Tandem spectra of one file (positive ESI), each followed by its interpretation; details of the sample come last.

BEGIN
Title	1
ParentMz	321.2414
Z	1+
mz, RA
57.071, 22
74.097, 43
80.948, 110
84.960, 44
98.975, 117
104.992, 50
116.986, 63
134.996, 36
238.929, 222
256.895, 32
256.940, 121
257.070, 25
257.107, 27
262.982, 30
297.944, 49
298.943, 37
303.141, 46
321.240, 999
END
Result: Best ion formula, uncertain: C18H34NaO3+. Another ion of the same compound would help confirm this. Observed at 37 s.

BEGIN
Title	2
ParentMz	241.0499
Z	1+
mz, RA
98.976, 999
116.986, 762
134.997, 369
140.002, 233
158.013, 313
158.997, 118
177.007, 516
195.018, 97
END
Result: Likely calcium adduct ion: CaC8H13N2O4+. Estimated probability 0.88. Observed at 40 s.

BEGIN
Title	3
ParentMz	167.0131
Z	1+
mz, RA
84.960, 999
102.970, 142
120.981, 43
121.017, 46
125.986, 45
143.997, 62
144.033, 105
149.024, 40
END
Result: Likely inorganic or metal-containing ion. Estimated probability 0.80. Observed at 53 s.

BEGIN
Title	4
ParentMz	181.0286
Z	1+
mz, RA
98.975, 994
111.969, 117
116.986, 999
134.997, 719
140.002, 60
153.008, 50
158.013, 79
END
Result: Likely inorganic or metal-containing ion. Estimated probability 0.80. Observed at 287 s.

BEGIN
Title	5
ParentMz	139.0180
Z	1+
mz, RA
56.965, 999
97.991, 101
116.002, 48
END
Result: Likely calcium adduct ion: CaC4H7N2O+. Estimated probability 0.92. Observed at 562 s.

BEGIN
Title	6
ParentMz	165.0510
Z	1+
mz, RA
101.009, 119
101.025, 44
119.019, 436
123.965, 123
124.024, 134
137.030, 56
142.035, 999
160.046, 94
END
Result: Likely magnesium adduct ion: MgC6H9N2O2+. Estimated probability 0.94. Observed at 41 s.

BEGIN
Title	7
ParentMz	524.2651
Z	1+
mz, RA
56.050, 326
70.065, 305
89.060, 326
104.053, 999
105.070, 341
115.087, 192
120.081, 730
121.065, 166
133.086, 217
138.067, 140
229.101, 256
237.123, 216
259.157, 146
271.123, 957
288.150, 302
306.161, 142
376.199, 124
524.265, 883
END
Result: Tentatively Met-Arg-Phe-Ala acetate salt, CSCCC(N)C(=O)NC(CCCN=C(N)N)C(=O)NC(Cc1ccccc1)C(=O)NC(C)C(=O)O or a related isomer (C23H37N7O5S, [M+H]+). Class: Polypeptides. Estimated probability 0.52. Observed at 40 s.
Fragment ions: 56.050 C3H6N+; 70.065 C4H8N+; 104.053 C4H10NS+; 105.070 C8H9+; 115.087 C5H11N2O+; 120.081 C8H10N+; 121.065 C8H9O+; 138.067 C6H8N3O+; 237.123 C12H17N2O3+; 376.199 C18H26N5O4+ loss of C5H12N2OS; 524.265 precursor
Chance of each structure for C23H37N7O5S [M+H]+: Met-Arg-Phe-Ala acetate salt, CSCCC(N)C(=O)NC(CCCN=C(N)N)C(=O)NC(Cc1ccccc1)C(=O)NC(C)C(=O)O 0.12; other 0.88

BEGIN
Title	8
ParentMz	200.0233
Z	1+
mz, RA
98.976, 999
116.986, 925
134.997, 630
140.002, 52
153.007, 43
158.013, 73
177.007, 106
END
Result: Likely inorganic or metal-containing ion. Estimated probability 0.80. Observed at 39 s.

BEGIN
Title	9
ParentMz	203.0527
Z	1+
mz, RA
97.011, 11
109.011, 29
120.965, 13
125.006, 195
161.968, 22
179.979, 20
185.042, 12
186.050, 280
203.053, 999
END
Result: Tentatively Diphenylsulfoxide, [O-][S+](c1ccccc1)c1ccccc1 (C12H10OS, [M+H]+). Class: Benzene and substituted derivatives. Estimated probability 0.64. Observed at 518 s.
Fragment ions: 97.011 C5H5S+ loss of C7H6O; 109.011 C6H5S+ loss of C6H6O; 125.006 C6H5OS+ loss of C6H6; 185.042 C12H9S+ loss of H2O; 186.050 C12H10S+•; 203.053 precursor
Chance of each structure for C12H10OS [M+H]+: Diphenylsulfoxide, [O-][S+](c1ccccc1)c1ccccc1 0.64; other 0.36

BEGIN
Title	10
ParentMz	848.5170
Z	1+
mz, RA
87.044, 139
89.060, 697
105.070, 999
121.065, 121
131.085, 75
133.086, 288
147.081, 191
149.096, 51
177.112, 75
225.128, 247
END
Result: Likely formula C46H70O13 ([M+NH4]+, ion C46H74NO13+). Estimated probability 0.72. Observed at 63 s.
Fragment ions: 87.044 C4H7O2+; 105.070 C8H9+; 121.065 C8H9O+; 131.085 C10H11+; 147.081 C10H11O+; 149.096 C10H13O+; 225.128 C16H17O+
Chance of each structure for C46H70O13 [M+NH4]+: CC(OCCOCCOCCOCCOCCOCCOCCOCCOCCOCCOCCOCCOc1ccc(C(C)c2ccccc2)cc1)c1ccccc1 (in silico) 0.11; other 0.89

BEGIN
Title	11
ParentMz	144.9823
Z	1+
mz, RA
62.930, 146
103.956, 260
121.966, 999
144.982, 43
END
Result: Likely inorganic or metal-containing ion. Estimated probability 0.80. Observed at 42 s.

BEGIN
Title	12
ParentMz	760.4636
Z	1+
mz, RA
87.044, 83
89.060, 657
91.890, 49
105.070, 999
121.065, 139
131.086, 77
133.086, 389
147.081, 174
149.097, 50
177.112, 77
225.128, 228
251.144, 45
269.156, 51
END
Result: Low-mass fragments fit 133.086 C6H13O3+, 131.086 C10H11+, 105.070 C8H9+, 89.060 C4H9O2+, 87.044 C4H7O2+. Possible markers: 133.086 (polyethylene glycol unit), 89.060 (polyethylene glycol unit). Observed at 62 s.

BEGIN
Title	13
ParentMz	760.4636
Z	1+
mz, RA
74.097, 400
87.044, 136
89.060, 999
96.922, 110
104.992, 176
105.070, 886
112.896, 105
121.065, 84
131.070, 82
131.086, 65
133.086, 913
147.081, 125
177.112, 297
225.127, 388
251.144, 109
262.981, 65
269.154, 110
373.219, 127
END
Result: Low-mass fragments fit 133.086 C6H13O3+, 131.086 C10H11+, 131.070 C6H11O3+, 121.065 C8H9O+, 105.070 C8H9+, 89.060 C4H9O2+, 87.044 C4H7O2+, 74.097 C4H12N+. Possible markers: 133.086 (polyethylene glycol unit), 89.060 (polyethylene glycol unit). Observed at 37 s.

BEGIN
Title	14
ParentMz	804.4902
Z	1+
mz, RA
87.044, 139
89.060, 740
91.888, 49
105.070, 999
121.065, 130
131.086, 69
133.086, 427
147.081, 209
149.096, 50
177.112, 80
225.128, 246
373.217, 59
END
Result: Likely formula C44H66O12 ([M+NH4]+, ion C44H70NO12+). Estimated probability 0.71. Observed at 63 s.
Fragment ions: 87.044 C4H7O2+; 105.070 C8H9+; 121.065 C8H9O+; 131.086 C10H11+; 147.081 C10H11O+; 149.096 C10H13O+; 225.128 C16H17O+; 373.217 C26H29O2+

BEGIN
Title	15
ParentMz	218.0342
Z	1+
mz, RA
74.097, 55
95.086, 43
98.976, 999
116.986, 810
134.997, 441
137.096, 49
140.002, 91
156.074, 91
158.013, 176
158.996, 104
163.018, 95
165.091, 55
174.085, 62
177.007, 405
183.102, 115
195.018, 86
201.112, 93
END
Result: Likely inorganic or metal-containing ion. Estimated probability 0.80. Observed at 42 s.

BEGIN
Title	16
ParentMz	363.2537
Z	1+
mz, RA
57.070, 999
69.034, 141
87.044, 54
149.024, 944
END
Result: Tentatively Diheptyl phthalate, CCCCCCCOC(=O)c1ccccc1C(=O)OCCCCCCC or a related isomer (C22H34O4, [M+H]+). Class: Benzene and substituted derivatives. Estimated probability 0.65. Observed at 464 s.
Fragment ions: 57.070 C4H9+; 69.034 C4H5O+; 87.044 C4H7O2+; 149.024 C8H5O3+
Chance of each structure for C22H34O4 [M+H]+: Diisoheptyl phthalate, CC(C)CCCCOC(=O)c1ccccc1C(=O)OCCCCC(C)C 0.30; Diheptyl phthalate, CCCCCCCOC(=O)c1ccccc1C(=O)OCCCCCCC 0.13; bis(4,4-dimethylpentyl) benzene-1,2-dicarboxylate, CC(C)(C)CCCOC(=O)c1ccccc1C(=O)OCCCC(C)(C)C 0.08; bis(2-ethylpentyl) benzene-1,2-dicarboxylate, CCCC(CC)COC(=O)c1ccccc1C(=O)OCC(CC)CCC 0.05; bis(4-methylhexyl) benzene-1,2-dicarboxylate, CCC(C)CCCOC(=O)c1ccccc1C(=O)OCCCC(C)CC 0.05; other 0.39

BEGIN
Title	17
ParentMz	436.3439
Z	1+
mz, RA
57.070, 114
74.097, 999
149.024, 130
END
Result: Formula candidates: C26H46NO4+ (score 0.65, explains 95%). The first would be C26H45NO4 as [M+H]+. If C26H46NO4+: main product ions: 149.024 C8H5O3+, 74.097 C4H12N+, 57.070 C4H9+. Observed at 65 s.

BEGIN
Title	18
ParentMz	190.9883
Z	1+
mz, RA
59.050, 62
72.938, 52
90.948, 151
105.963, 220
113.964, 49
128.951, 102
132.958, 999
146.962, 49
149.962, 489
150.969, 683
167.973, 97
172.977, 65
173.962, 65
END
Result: Likely inorganic or metal-containing ion. Estimated probability 0.80. Observed at 76 s.

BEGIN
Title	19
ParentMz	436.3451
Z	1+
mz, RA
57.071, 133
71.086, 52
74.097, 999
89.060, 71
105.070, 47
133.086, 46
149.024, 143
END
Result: Low-mass fragments fit 89.060 C4H9O2+, 74.097 C4H12N+, 71.086 C5H11+, 57.071 C4H9+. Formula candidates: C23H50NO4S+ (score 0.15, explains 92%). Observed at 42 s.

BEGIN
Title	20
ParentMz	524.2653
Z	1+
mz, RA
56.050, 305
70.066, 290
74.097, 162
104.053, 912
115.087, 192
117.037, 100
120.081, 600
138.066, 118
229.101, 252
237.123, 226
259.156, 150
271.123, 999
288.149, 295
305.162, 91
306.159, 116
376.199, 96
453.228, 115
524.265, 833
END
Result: Tentatively Met-Arg-Phe-Ala acetate salt, CSCCC(N)C(=O)NC(CCCN=C(N)N)C(=O)NC(Cc1ccccc1)C(=O)NC(C)C(=O)O or a related isomer (C23H37N7O5S, [M+H]+). Class: Polypeptides. Estimated probability 0.52. Observed at 509 s.
Fragment ions: 56.050 C3H6N+; 70.066 C4H8N+; 74.097 C4H12N+; 104.053 C4H10NS+; 115.087 C5H11N2O+; 117.037 C5H9OS+; 120.081 C8H10N+; 138.066 C6H8N3O+; 237.123 C12H17N2O3+; 259.156 C14H19N4O+; 305.162 C15H21N4O3+; 306.159 C11H24N5O3S+; 376.199 C18H26N5O4+ loss of C5H12N2OS; 453.228 C20H33N6O4S+ loss of C3H5NO; 524.265 precursor
Chance of each structure for C23H37N7O5S [M+H]+: Met-Arg-Phe-Ala acetate salt, CSCCC(N)C(=O)NC(CCCN=C(N)N)C(=O)NC(Cc1ccccc1)C(=O)NC(C)C(=O)O 0.13; other 0.87

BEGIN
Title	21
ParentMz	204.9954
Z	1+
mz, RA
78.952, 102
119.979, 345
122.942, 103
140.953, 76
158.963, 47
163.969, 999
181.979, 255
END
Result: Likely inorganic or metal-containing ion. Estimated probability 0.80. Observed at 40 s.

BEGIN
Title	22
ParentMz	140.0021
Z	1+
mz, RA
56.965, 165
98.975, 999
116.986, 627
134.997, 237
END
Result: Likely inorganic or metal-containing ion. Estimated probability 0.80. Observed at 38 s.

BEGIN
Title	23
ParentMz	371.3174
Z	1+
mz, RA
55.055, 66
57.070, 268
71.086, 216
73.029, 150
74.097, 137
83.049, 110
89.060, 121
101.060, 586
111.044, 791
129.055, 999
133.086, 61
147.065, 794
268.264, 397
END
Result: Tentatively Di(2-ethylhexyl) adipate, CCCCC(CC)COC(=O)CCCCC(=O)OCC(CC)CCCC (C22H42O4, [M+H]+). Class: Fatty Acyls. Estimated probability 0.52. Observed at 47 s.
Fragment ions: 55.055 C4H7+; 57.070 C4H9+; 71.086 C5H11+; 73.029 C3H5O2+; 83.049 C5H7O+; 101.060 C5H9O2+; 111.044 C6H7O2+; 129.055 C6H9O3+; 147.065 C6H11O4+
Chance of each structure for C22H42O4 [M+H]+: Di(2-ethylhexyl) adipate, CCCCC(CC)COC(=O)CCCCC(=O)OCC(CC)CCCC 0.52; other 0.48

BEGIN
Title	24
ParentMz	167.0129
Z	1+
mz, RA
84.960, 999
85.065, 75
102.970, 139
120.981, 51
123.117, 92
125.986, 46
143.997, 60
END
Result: Likely calcium adduct ion: CaC5H7N2O2+. Estimated probability 0.54. Observed at 524 s.

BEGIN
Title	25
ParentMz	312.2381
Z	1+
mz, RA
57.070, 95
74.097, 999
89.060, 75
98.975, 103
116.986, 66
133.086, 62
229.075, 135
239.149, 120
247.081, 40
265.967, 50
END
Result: Low-mass fragments fit 89.060 C4H9O2+, 74.097 C4H12N+, 57.070 C4H9+. Observed at 37 s.

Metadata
Mass spectrometer: Q Exactive
Run type: blank
Method: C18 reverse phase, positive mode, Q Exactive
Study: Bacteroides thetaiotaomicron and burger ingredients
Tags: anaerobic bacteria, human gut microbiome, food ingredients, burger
